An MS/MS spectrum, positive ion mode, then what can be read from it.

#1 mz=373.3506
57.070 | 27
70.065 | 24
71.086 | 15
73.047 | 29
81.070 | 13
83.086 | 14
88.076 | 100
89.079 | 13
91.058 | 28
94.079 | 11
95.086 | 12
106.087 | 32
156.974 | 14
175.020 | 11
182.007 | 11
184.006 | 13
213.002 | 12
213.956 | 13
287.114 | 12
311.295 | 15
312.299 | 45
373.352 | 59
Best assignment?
C22H46NO3+; most likely C22H45NO3 as [M+H]+. No structure assigned. Likely class: Fatty Acyls. The selected precursor is its M+1 isotope peak. Retention 10.7 min. Collision energy 35.

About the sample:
Sample origin: Vibrio cholerae
Instrument: Thermo Fusion Orbitrap
Study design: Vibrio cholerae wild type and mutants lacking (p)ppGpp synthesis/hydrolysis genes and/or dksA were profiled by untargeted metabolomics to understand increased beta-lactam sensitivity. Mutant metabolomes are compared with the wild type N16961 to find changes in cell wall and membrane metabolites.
Strain: N16961 background
Method: rp pos
Material: bacterial cells
Project: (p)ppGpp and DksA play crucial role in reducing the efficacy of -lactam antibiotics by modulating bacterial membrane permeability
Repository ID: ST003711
